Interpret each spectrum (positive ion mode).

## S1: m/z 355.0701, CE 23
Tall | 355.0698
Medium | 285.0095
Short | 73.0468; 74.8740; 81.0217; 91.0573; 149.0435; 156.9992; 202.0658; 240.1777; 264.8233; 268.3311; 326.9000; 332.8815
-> Reads as siloxane background ion. A better scan would help confirm this. RT 2.2 min.

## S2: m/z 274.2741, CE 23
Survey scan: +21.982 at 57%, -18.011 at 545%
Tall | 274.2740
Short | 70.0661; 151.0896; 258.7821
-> Best ion formula, uncertain: C16H36NO2+. This ion alone may not settle the call. RT 2.3 min.

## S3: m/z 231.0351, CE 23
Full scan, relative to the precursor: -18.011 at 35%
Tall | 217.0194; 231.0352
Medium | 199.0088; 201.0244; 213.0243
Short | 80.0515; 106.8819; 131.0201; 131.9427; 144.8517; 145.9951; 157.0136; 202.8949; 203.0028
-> Reads as metal adduct ion. RT 2.3 min.

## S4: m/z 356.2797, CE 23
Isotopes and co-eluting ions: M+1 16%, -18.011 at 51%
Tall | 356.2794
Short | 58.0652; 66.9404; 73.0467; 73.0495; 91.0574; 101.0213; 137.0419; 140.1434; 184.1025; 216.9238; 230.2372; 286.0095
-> Ion formula C20H38NO4+; adduct and structure open. A better scan would help confirm this. RT 2.3 min.

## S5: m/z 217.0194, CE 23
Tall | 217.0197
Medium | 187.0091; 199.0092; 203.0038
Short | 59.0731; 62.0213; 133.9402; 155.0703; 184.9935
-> Mass differences fit H2O to 199.0092, CH2O to 187.0091, CH4O to 184.9935. Tentative formulas, best first: C8H10ClN2OS+ 0.72. If right, neutral C8H9ClN2OS, [M+H]+. If C8H10ClN2OS+: main product ions: 203.0038 C7H8ClN2OS+, 199.0092 C8H8ClN2S+, 187.0091 C7H8ClN2S+, 184.9935 C7H6ClN2S+. RT 2.3 min.

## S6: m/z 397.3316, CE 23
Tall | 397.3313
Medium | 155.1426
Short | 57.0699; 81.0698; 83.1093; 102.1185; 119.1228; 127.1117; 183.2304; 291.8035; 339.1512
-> Best ion formula, uncertain: C24H45O4+. A better scan would help confirm this. The spectrum may be mixed. RT 2.3 min.

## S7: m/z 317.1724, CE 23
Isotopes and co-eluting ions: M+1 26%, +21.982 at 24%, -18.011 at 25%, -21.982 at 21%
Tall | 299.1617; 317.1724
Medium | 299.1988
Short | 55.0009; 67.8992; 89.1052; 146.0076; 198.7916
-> Best ion formula, uncertain: C17H26NaO4+. A better scan would help confirm this. RT 2.3 min.
Peaks: 299.1617 C17H24NaO3+ | 317.1724 precursor

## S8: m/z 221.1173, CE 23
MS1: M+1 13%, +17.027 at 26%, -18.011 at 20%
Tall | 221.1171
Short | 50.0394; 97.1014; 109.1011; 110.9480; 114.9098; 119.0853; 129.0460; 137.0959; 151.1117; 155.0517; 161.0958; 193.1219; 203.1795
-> Best ion formula, uncertain: C13H17O3+. RT 2.3 min.
Peaks: 97.1014 C7H13+ | 109.1011 C8H13+ | 119.0853 C9H11+ | 137.0959 C9H13O+ | 151.1117 C10H15O+ | 161.0958 C11H13O+ | 193.1219 C12H17O2+ | 221.1171 precursor

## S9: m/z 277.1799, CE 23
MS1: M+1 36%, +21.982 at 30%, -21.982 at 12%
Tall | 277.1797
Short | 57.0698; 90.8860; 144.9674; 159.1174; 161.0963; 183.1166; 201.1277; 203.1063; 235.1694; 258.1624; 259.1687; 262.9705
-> Best ion formula, uncertain: C17H25O3+. RT 2.3 min.
Peaks: 57.0698 C4H9+ | 159.1174 C12H15+ | 161.0963 C11H13O+ | 183.1166 C14H15+ | 201.1277 C14H17O+ | 203.1063 C13H15O2+ | 235.1694 C15H23O2+ | 259.1687 C17H23O2+ | 277.1797 precursor

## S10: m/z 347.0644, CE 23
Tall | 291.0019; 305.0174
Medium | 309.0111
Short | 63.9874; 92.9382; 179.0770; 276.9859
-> Mass differences fit C3H6 to 305.0174, C4H8 to 291.0019. Tentative formulas, best first: C12H16N2O8P+ 0.09. The spectrum may be mixed. RT 2.3 min.

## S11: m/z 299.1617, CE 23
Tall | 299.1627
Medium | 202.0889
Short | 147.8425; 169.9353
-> Best ion formula, uncertain: C17H24NaO3+. This ion alone may not settle the call. The spectrum may be mixed. RT 2.3 min.

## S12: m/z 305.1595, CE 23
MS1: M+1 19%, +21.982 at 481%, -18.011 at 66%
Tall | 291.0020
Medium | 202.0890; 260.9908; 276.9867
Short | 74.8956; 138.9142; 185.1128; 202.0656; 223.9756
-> Best ion formula, uncertain: C14H25O7+. This ion alone may not settle the call. RT 2.3 min.

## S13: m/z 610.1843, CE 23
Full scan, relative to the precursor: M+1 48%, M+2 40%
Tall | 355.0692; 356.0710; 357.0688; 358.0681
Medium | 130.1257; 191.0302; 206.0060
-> Reads as siloxane background ion. A better scan would help confirm this. RT 2.3 min.

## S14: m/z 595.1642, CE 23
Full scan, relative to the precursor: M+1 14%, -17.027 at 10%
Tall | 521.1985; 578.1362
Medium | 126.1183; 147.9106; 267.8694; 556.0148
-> Best ion formula, uncertain: C30H28NO12+. What was isolated is the M+1 isotope of that ion. RT 2.3 min.

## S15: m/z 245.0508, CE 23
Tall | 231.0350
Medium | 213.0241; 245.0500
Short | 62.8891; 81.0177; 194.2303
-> Mass differences fit CH4O to 213.0241. Tentative formulas, best first: C10H14ClN2OS+ 0.62. If right, neutral C10H13ClN2OS, [M+H]+. If C10H14ClN2OS+: fragment formulas: 231.0350 C9H12ClN2OS+, 213.0241 C9H10ClN2S+. RT 2.3 min.

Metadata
Sample origin: Homo sapiens
Acquired on: Thermo Orbitrap Exploris 240
Material: cultured fibroblast cells
Strain: HFF-hTERT fibroblasts
Time: 72 hours post infection
Treatment: HCMV infection (TB40/E-GFP)
Data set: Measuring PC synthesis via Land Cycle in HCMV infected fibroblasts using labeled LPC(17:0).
